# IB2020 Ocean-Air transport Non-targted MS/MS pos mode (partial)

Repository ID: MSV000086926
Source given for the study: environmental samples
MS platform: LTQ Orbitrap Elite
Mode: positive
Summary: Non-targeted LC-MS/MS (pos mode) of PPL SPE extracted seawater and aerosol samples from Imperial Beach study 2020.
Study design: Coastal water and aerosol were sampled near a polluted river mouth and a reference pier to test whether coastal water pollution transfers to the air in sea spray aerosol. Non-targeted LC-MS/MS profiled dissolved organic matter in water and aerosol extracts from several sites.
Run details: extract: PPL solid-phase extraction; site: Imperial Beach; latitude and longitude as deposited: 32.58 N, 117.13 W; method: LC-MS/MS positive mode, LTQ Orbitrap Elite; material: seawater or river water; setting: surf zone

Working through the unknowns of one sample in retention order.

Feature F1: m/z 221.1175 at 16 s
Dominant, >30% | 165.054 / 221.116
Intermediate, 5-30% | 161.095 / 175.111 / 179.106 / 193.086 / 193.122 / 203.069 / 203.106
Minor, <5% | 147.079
Ion C13H17O3+, likely [M+H]+ of C13H16O3; structure open. Confidence 0.77.
Fragment ions: 147.079 C10H11O+ | 161.095 C11H13O+ | 165.054 C9H9O3+ | 175.111 C12H15O+ | 179.106 C11H15O2+ | 193.086 C11H13O3+ | 193.122 C12H17O2+ | 203.106 C13H15O2+ | 221.116 precursor

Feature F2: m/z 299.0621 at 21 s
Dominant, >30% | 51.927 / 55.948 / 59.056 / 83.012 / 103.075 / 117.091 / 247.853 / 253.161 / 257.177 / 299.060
Reads as inorganic or metal-containing ion. This scan alone may not settle the call. Confidence 0.71.

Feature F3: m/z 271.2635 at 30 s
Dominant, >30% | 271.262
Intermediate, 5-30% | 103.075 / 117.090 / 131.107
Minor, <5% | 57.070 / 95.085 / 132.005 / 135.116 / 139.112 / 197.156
Ion C17H35O2+, likely [M+H]+ of C17H34O2; structure open. Confidence 0.87.
Fragment ions: 57.070 C4H9+ | 95.085 C7H11+ | 103.075 C5H11O2+ | 117.090 C6H13O2+ | 131.107 C7H15O2+ | 135.116 C10H15+ | 139.112 C9H15O+ | 271.262 precursor
Ranked candidates for C17H34O2 [M+H]+: Methyl hexadecanoate, CCCCCCCCCCCCCCCC(=O)OC: 43% | not listed: 57%
